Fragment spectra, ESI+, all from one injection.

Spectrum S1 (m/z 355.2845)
81.070 924 C6H9+
83.086 319 C6H11+
93.070 237 C7H9+
95.086 999 C7H11+
97.101 258 C7H13+
107.086 246 C8H11+
109.101 662 C8H13+
121.101 424
123.117 375 C9H15+
133.101 279 C10H13+
135.117 240 C10H15+
149.133 259 C11H17+
161.132 313 C12H17+
163.148 259 C12H19+
175.148 237 C13H19+
245.227 787 C18H29+
263.237 912 C18H31O+ loss of C3H8O3
337.274 624 C21H37O3+ loss of H2O
Result: Likely formula C21H38O4 ([M+H]+, ion C21H39O4+). Retention 5.0 min.

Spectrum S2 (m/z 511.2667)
95.049 34 C6H7O+
145.101 41 C11H13+
187.058 798 C6H12NaO5+
347.198 210 C22H28NaO2+
349.214 80 C22H30NaO2+
365.209 159 C22H30NaO3+
405.188 35 C20H30NaO7+
511.268 999 precursor
Result: Likely formula C28H40O7 ([M+Na]+, ion C28H40NaO7+). Retention 4.2 min.

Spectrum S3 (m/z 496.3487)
81.070 100 C6H9+
83.086 53 C6H11+
85.101 84 C6H13+
95.086 132 C7H11+
97.101 44 C7H13+
109.101 93 C8H13+
123.117 54 C9H15+
225.222 260 C15H29O+
243.232 48 C15H31O2+
299.258 999 C18H35O3+
317.269 122 C18H37O4+
Result: Probably MGMG 15:0, C24H46O9, as [M+NH4]+. A better scan would help confirm this. Retention 5.0 min.

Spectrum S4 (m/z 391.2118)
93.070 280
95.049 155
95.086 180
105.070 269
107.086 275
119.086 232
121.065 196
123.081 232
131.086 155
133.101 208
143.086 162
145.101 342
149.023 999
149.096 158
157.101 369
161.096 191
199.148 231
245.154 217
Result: Mass differences fit C6H10O4 to 245.154. Formula candidates: C22H31O6+ (score 0.84, explains 100%). If C22H31O6+: assigned ions: 245.154 C16H21O2+, 199.148 C15H19+, 161.096 C11H13O+, 157.101 C12H13+, 149.096 C10H13O+, 149.023 C8H5O3+, 145.101 C11H13+, 143.086 C11H11+, 133.101 C10H13+, 131.086 C10H11+, 123.081 C8H11O+, 121.065 C8H9O+, 119.086 C9H11+, 107.086 C8H11+, 105.070 C8H9+, 95.086 C7H11+, 95.049 C6H7O+, 93.070 C7H9+. Retention 4.0 min.

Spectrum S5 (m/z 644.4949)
86.097 300
87.044 127 C4H7O2+
89.060 999 C4H9O2+
91.054 167 C7H7+
107.049 152 C7H7O+
131.049 257 C9H7O+
131.086 204 C10H11+
133.086 626 C6H13O3+
174.092 149 C11H12NO+
177.113 269 C8H17O4+
178.123 119 C11H16NO+
202.086 211 C12H12NO2+
225.128 141 C16H17O+
269.165 111
453.274 274
459.282 235 C20H43O11+
464.372 112
626.359 138
Result: Tentative composition C32H70NO11+. Retention 5.3 min.

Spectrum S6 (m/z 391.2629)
81.070 281 C6H9+
91.054 241 C7H7+
93.070 392 C7H9+
95.049 394 C6H7O+
105.070 789 C8H9+
107.086 217 C8H11+
119.086 747 C9H11+
131.086 264 C10H11+
133.101 271 C10H13+
143.086 284 C11H11+
145.101 603 C11H13+
147.117 445 C11H15+
149.023 999
157.101 434 C12H13+
169.101 217 C13H13+
183.117 197 C14H15+
195.117 208 C15H15+
209.133 253 C16H17+
Result: Tentative composition C27H35O2+. A better scan would help confirm this. Retention 5.1 min.

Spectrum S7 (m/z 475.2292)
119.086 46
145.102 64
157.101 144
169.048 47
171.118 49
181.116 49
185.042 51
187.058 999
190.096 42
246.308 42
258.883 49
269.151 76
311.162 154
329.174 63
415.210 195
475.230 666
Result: Small ions: 157.101 C12H13+, 145.102 C11H13+. Retention 4.0 min.

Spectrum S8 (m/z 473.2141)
173.096 22 C12H13O+
187.058 40 C6H12NaO5+
227.144 25 C16H19O+
309.146 395 C18H22NaO3+
311.161 33 C18H24NaO3+
327.157 477 C18H24NaO4+
473.215 999 precursor
Result: Likely formula C24H34O8 ([M+Na]+, ion C24H34NaO8+). Retention 3.6 min.

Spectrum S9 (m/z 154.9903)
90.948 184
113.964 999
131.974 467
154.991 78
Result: Reads as iron adduct ion (FeC4H7N2O+). Retention 5.1 min.

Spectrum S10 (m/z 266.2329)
97.101 63 C7H13+
101.096 54 C6H13O+
115.112 999 C7H15O+
117.091 435 C6H13O2+
173.154 976 C10H21O2+ loss of C3H11NO2
249.183 55
249.206 595 C13H29O4+ loss of NH3
249.230 50
Result: [M+NH4]+ of C13H28O4; best candidate, uncertain: Tri(propylene glycol) butyl ether, CCCCOCC(C)OCC(C)OCC(C)O. Retention 3.8 min.
Candidates for C13H28O4 [M+NH4]+, with the chance of each: Tri(propylene glycol) butyl ether, CCCCOCC(C)OCC(C)OCC(C)O, p=0.58; 3-[3-(3-butoxypropoxy)propoxy]propan-1-ol, CCCCOCCCOCCCOCCCO, p=0.08; not listed, p=0.34

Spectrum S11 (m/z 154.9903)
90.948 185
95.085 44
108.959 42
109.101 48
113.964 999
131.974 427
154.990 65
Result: Reads as iron adduct ion (FeC4H7N2O+). Retention 4.3 min.

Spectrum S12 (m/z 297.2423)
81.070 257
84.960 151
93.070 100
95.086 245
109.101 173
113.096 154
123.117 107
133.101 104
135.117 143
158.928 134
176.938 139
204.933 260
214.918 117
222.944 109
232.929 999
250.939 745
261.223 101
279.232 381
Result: Composition C18H33O3+; not identified further. Much of the strong signal is not assigned to this ion. Retention 4.1 min.

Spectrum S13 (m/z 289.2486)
90.977 397
135.081 44 C9H11O+
180.174 108 C12H22N+
220.935 142
226.180 999 C13H24NO2+ loss of C2H9NO
244.191 66 C13H26NO3+ loss of C2H7N
Result: Tentative composition C15H33N2O3+. Retention 3.6 min.

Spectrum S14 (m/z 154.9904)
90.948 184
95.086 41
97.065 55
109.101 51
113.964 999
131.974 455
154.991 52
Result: Reads as iron adduct ion (FeC4H7N2O+). Retention 3.9 min.

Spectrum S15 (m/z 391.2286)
149.024 395 C8H5O3+
167.034 48 C8H7O4+
177.089 999 C7H9N6+
207.099 639 C8H11N6O+
253.141 43
283.152 229 C13H21N3O4+•
Result: [M+H]+ of C15H30N6O6, probably Hexa(methoxymethyl)melamine, COCN(COC)c1nc(N(COC)COC)nc(N(COC)COC)n1. Retention 3.5 min.
Candidates for C15H30N6O6 [M+H]+, with the chance of each: Hexa(methoxymethyl)melamine, COCN(COC)c1nc(N(COC)COC)nc(N(COC)COC)n1, p=0.79; not listed, p=0.21

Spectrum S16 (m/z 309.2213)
81.070 284 C6H9+
93.070 459 C7H9+
95.049 435 C6H7O+
95.086 546 C7H11+
105.070 503 C8H9+
107.086 508 C8H11+
109.101 453 C8H13+
119.086 615 C9H11+
121.101 999
131.086 372 C10H11+
133.101 407 C10H13+
145.101 508 C11H13+
157.101 423 C12H13+
159.117 667 C12H15+
171.117 270 C13H15+
173.133 265 C13H17+
291.210 259 C22H27+ loss of H2O
309.221 861 precursor
Result: Composition C22H29O+; not identified further. A better scan would help confirm this. Retention 5.1 min.

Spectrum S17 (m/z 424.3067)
81.070 54 C6H9+
95.086 59 C7H11+
109.101 57 C8H13+
152.057 585 C5H6N5O+
153.041 54
164.057 999 C6H6N5O+
424.307 530 precursor
Result: Tentative composition C25H38N5O+. Retention 5.2 min.
Candidates for C25H37N5O [M+H]+, with the chance of each: C=C1CCCC2C1(C)CCC(C)C2(C)CCC1(C)CCn2cnc3ncnc(c32)N1O, p=0.17; C=C1CCC2C(C)(C)CCCC2(C)C1CCC(C)=CCn1c(=O)[nH]c2ncnc(N)c21 (in silico), p=0.06; not listed, p=0.77

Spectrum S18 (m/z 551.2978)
93.070 52 C7H9+
105.070 41 C8H9+
119.086 54 C9H11+
145.101 55 C11H13+
187.058 999 C6H12NaO5+
387.230 318 C25H32NaO2+
389.247 45 C25H34NaO2+
405.241 85 C25H34NaO3+
551.298 793 precursor
Result: Tentative composition C31H44NaO7+. Retention 4.7 min.
Candidates for C31H44O7 [M+Na]+, with the chance of each: CC1OC(OC2C=C3CCC4C(CCC5(C)C(C6=CCC(=O)C=C6)CCC45O)C3(C)CC2)C(O)C(O)C1O, p=0.13; C=C1C=CC(C2CCC3(O)C4CCC5=CC(OC6OC(C)C(O)C(O)C6O)CCC5(C)C4CCC23C)=CO1, p=0.07; not listed, p=0.80

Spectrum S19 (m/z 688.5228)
87.044 107 C4H7O2+
89.060 999 C4H9O2+
131.070 72 C6H11O3+
133.086 814 C6H13O3+
177.112 196 C8H17O4+
280.923 59
331.819 52
453.019 64
471.007 60
503.308 147 C22H47O12+
Result: Likely formula C34H70O12 ([M+NH4]+, ion C34H74NO12+). Retention 5.2 min.
Candidates for C34H70O12 [M+NH4]+, with the chance of each: CCCCCCCCCCCCOCCOCCOCCOCCOCCOCCOCCOCCOCCOCCOCCO, p=0.36; CCCCCCCCCCC(C)OCCOCCOCCOCCOCCOCCOCCOCCOCCOCCOCCO (in silico), p=0.04; not listed, p=0.60

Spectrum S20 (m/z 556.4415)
89.060 603 C4H9O2+
133.086 377 C6H13O3+
152.057 999
177.112 123 C8H17O4+
371.228 208 C16H35O9+
515.320 40
Result: Composition C28H62NO9+; not identified further. Likely class: Organooxygen compounds. Retention 5.3 min.

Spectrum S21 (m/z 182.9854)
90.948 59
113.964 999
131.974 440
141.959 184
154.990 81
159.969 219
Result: Likely inorganic or metal-containing ion. Retention 5.3 min.

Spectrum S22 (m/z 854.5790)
85.101 145 C6H13+
87.044 346 C4H7O2+
89.060 999 C4H9O2+
91.905 49
121.065 154 C8H9O+
131.070 113 C6H11O3+
133.086 636 C6H13O3+
135.081 45 C9H11O+
147.080 94 C10H11O+
149.097 53 C10H13O+
163.111 56 C11H15O+
165.091 59 C10H13O2+
175.097 52 C8H15O4+
177.112 170 C8H17O4+
247.206 227 C17H27O+
291.230 206
335.258 45 C21H35O3+
439.203 58
Result: [M+NH4]+ of C43H80O15; best candidate, uncertain: CCCCCCCCCc1ccc(OCCOCCOCCOCCOCCOCCOCCOCCOCCOCCOCCOCCOCCOCCO)cc1. Retention 5.3 min.
Candidates for C43H80O15 [M+NH4]+, with the chance of each: CCCCCCCCCc1ccc(OCCOCCOCCOCCOCCOCCOCCOCCOCCOCCOCCOCCOCCOCCO)cc1, p=0.52; CCCCCCC(C)(C)c1ccc(OCCOCCOCCOCCOCCOCCOCCOCCOCCOCCOCCOCCOCCOCCO)cc1, p=0.05; not listed, p=0.43

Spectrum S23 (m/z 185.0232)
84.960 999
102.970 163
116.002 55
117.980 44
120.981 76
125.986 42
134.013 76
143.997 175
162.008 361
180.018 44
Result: Reads as calcium adduct ion (CaC5H9N2O3+). Retention 4.1 min.

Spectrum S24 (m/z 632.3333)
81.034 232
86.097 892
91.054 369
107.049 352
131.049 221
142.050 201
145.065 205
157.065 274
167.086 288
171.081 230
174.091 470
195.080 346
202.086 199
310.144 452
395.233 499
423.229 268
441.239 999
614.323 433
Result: Mass differences fit H2O to 614.323. Formula candidates: C34H51NO8P+ (score 0.65, explains 100%); C36H46N3O7+ (score 0.34, explains 100%). If right, neutral C34H50NO8P, [M+H]+. If C34H51NO8P+: fragment formulas: 614.323 C34H49NO7P+, 441.239 C23H38O6P+, 423.229 C23H36O5P+, 395.233 C22H36O4P+, 310.144 C19H20NO3+, 202.086 C12H12NO2+, 195.080 C14H11O+, 174.091 C11H12NO+, 171.081 C12H11O+, 167.086 C13H11+, 157.065 C11H9O+, 145.065 C10H9O+, 142.050 C6H8NO3+, 131.049 C9H7O+, 107.049 C7H7O+, 91.054 C7H7+, 86.097 C5H12N+, 81.034 C5H5O+. Retention 4.2 min.

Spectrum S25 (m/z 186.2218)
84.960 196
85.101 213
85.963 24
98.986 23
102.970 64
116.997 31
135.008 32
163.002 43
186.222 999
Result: Composition C12H28N+; not identified further. Retention 4.2 min.

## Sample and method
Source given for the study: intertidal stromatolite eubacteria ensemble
Acquired on: Q Exactive
Preparation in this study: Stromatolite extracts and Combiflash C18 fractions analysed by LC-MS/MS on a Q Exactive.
Setting: intertidal pool
Dataset: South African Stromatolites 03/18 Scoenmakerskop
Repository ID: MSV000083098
